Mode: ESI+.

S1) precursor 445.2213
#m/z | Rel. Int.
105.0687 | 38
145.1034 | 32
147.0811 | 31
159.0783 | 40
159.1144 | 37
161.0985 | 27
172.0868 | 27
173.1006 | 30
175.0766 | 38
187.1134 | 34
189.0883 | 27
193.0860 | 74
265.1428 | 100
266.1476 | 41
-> Ion formula probably C25H33O7+. A better scan would help confirm this. RT 2.8 min.

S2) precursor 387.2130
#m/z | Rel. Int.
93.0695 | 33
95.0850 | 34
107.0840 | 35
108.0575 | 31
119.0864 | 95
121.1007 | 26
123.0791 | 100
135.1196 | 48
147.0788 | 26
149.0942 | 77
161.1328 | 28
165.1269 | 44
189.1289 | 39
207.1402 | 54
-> Ion formula probably C16H36O8P+. The call may need more than this one scan. RT 2.9 min.

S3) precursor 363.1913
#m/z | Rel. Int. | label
94.0407 | 14 | C6H6O+•
103.0539 | 17 | C8H7+
109.0631 | 7 | 
122.0356 | 57 | C7H6O2+•
128.0639 | 9 | 
137.0595 | 100 | C8H9O2+
138.0649 | 14 | 
147.0428 | 8 | 
163.0737 | 17 | 
167.0759 | 7 | 
174.0668 | 9 | 
181.0521 | 7 | 
203.1044 | 9 | 
207.0864 | 10 | 
-> Ion formula probably C19H27N2O5+. Estimated probability 0.59. RT 3.3 min.

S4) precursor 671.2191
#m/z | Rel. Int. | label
140.0445 | 6 | 
151.0424 | 4 | 
151.0825 | 5 | 
153.0541 | 5 | C8H9O3+
155.0701 | 6 | C8H11O3+
181.0496 | 100 | C9H9O4+
182.0544 | 13 | 
199.0589 | 5 | 
251.0682 | 10 | 
311.0916 | 36 | C18H15O5+
312.0920 | 10 | 
325.0926 | 4 | C15H17O8+
669.3617 | 4 | 
669.3952 | 4 | 
-> Ion formula probably C30H39O17+. Estimated probability 0.64. RT 3.7 min.

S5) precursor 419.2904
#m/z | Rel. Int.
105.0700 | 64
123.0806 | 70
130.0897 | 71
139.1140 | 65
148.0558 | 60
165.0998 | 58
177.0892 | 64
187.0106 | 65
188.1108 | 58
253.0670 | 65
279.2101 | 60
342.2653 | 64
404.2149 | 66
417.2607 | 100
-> Ion formula probably C24H39N2O4+. RT 5.3 min.

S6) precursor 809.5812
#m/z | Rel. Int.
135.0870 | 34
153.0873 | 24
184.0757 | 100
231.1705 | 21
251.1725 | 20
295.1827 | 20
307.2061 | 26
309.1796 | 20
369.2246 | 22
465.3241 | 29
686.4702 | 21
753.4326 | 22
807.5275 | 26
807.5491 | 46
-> Ion formula probably C45H82N2O8P+. RT 6.8 min.

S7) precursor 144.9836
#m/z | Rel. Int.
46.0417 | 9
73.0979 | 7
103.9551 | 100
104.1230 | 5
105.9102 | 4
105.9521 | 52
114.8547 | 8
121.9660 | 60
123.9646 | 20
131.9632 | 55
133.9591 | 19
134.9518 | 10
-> Likely inorganic or metal-containing ion. Estimated probability 0.80. RT 8.7 min.

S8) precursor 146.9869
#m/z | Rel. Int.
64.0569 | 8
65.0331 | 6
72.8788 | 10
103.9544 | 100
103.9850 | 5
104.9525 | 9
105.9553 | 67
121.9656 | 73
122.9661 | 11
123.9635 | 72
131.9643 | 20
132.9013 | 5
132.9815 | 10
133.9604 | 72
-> Likely inorganic or metal-containing ion. Estimated probability 0.80. RT 9.3 min.

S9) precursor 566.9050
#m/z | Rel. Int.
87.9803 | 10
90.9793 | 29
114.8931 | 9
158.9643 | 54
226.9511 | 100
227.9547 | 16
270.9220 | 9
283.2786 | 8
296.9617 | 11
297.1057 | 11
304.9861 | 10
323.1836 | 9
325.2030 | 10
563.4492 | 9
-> Likely inorganic or metal-containing ion. Estimated probability 0.65. RT 9.6 min.

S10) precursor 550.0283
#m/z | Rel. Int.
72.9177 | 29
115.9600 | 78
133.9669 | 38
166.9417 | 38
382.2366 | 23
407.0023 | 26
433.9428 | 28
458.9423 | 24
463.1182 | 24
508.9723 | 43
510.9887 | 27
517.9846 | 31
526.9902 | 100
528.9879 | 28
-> Likely inorganic or metal-containing ion. Estimated probability 0.65. RT 9.8 min.

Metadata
Source given for the study: LapTop
MS platform: maXis
Study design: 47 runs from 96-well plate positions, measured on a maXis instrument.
Study: LapTop v2
Accession: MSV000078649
